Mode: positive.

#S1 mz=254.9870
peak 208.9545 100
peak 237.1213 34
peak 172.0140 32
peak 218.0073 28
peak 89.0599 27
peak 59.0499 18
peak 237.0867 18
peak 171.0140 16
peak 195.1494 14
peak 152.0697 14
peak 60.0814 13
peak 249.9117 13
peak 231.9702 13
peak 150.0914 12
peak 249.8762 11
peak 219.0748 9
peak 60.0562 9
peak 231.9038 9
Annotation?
Reads as inorganic or metal-containing ion. A better scan would help confirm this. Elutes at 47 s.

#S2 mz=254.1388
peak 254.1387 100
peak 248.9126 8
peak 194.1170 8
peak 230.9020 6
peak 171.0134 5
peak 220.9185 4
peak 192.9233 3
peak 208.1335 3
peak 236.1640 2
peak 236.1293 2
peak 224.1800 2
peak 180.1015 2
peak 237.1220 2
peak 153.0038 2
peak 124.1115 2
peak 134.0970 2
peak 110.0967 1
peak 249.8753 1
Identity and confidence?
The ion is C13H20NO4+. This ion alone may not settle the call. Elutes at 48 s.

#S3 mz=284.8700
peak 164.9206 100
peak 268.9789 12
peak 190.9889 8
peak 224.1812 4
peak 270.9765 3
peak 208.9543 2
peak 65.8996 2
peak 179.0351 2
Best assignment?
Reads as inorganic or metal-containing ion. Elutes at 46 s.

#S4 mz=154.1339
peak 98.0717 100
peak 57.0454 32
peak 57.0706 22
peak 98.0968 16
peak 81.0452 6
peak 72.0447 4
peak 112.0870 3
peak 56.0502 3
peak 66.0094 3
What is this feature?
Mass differences fit C4H8 to 98.0717. Small ions: 98.0968 C6H12N+, 98.0717 C4H8N3+, 81.0452 C4H5N2+. Elutes at 692 s.

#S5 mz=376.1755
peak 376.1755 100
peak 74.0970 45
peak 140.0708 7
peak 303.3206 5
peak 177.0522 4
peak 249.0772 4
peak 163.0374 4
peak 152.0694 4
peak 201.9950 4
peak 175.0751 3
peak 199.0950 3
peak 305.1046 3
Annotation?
Small ions: 140.0708 C7H10NO2+, 74.0970 C4H12N+. Elutes at 109 s.

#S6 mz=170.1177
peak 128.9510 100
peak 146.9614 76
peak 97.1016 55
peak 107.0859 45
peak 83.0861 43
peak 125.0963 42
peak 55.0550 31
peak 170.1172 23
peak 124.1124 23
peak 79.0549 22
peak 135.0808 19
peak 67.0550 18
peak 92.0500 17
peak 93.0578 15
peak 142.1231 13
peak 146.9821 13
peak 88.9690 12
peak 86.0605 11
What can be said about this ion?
The ion is C9H16NO2+. May be an in-source fragment. Elutes at 289 s.
Annotated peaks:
  m/z 170.1172 C9H16NO2+ (precursor)
  m/z 142.1231 C8H16NO+ loss of CO
  m/z 135.0808 C9H11O+ loss of H2O + NH3
  m/z 125.0963 C8H13O+ loss of CH3NO
  m/z 124.1124 C8H14N+ loss of CH2O2
  m/z 107.0859 C8H11+ loss of CH5NO2
  m/z 97.1016 C7H13+ loss of C2H3NO2
  m/z 93.0578 C6H7N+•
  m/z 92.0500 C6H6N+ loss of C3H10O2
  m/z 86.0605 C4H8NO+ loss of C5H8O
  m/z 83.0861 C6H11+ loss of C3H5NO2
  m/z 79.0549 C6H7+ loss of C3H9NO2
  m/z 67.0550 C5H7+
  m/z 55.0550 C4H7+

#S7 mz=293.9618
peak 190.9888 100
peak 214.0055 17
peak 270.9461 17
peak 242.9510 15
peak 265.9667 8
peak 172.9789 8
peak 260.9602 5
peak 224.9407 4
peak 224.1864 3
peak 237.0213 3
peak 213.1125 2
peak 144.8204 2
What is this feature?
Reads as inorganic or metal-containing ion. Elutes at 45 s.

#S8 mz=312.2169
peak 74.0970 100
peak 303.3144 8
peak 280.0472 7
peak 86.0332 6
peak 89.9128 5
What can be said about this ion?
The ion is C17H30NO4+. Elutes at 405 s.
Annotated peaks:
  m/z 74.0970 C4H12N+
Ranked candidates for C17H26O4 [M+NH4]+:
  Embelin, CCCCCCCCCCCC1=C(O)C(=O)C=C(O)C1=O (0.30)
  something else (0.70)

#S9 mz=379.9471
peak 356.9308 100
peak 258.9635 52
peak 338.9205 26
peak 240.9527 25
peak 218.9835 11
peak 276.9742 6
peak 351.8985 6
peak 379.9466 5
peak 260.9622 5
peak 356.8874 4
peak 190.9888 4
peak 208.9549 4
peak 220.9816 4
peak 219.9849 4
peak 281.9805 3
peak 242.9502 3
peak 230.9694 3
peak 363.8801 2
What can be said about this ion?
Reads as inorganic or metal-containing ion. Elutes at 35 s.

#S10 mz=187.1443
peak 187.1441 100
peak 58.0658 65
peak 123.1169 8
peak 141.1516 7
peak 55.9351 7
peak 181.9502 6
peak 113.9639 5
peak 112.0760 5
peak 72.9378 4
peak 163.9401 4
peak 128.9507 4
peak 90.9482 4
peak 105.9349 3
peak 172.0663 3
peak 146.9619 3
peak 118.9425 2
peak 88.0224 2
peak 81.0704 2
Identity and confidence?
Tentative composition C9H19N2O2+. Elutes at 53 s.
Annotated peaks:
  m/z 187.1441 C9H19N2O2+ (precursor)
  m/z 112.0760 C6H10NO+ loss of C3H9NO
  m/z 58.0658 C3H8N+
Ranked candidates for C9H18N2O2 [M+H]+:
  2,2,6,6-tetramethyl-4-nitropiperidine, CC1(C)CC([N+](=O)[O-])CC(C)(C)N1 (0.34)
  something else (0.66)

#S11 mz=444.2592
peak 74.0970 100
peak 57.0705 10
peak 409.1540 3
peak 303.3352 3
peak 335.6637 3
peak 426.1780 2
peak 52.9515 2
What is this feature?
Small ions: 74.0970 C4H12N+. Formula candidates: C22H38NO8+ (score 0.26, explains 47%). Elutes at 277 s.

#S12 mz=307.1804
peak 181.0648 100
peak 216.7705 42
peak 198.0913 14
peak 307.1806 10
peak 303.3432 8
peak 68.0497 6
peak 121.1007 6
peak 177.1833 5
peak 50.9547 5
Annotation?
Tentative composition C20H23N2O+. Elutes at 550 s.
Annotated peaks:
  m/z 307.1806 C20H23N2O+ (precursor)
  m/z 198.0913 C13H12NO+
  m/z 181.0648 C13H9O+
  m/z 121.1007 C9H13+
  m/z 68.0497 C4H6N+

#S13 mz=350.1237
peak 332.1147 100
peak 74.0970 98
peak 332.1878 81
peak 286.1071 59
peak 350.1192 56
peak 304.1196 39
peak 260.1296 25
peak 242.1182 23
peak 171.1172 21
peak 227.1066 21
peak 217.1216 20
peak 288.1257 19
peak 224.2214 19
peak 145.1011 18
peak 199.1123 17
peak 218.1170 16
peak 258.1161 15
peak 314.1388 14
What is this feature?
Tentative composition C17H20NO7+. Elutes at 162 s.
Annotated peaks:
  m/z 332.1147 C17H18NO6+ loss of H2O
  m/z 304.1196 C16H18NO5+ loss of CH2O2
  m/z 260.1296 C15H18NO3+ loss of C2H2O4
  m/z 242.1182 C15H16NO2+
  m/z 227.1066 C15H15O2+
  m/z 199.1123 C14H15O+
  m/z 171.1172 C13H15+
  m/z 145.1011 C11H13+
  m/z 74.0970 C4H12N+

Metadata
Source given for the study: environmental samples
Mass spectrometer: Q Exactive HF
Study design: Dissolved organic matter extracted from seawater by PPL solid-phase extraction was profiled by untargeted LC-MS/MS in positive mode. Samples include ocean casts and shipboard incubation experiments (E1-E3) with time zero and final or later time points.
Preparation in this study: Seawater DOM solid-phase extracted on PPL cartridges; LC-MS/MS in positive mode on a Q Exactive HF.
Method: LC-MS/MS positive mode, Q Exactive HF
Material: seawater dissolved organic matter
Extract: PPL solid-phase extraction
Setting: incubation experiment E1
Project: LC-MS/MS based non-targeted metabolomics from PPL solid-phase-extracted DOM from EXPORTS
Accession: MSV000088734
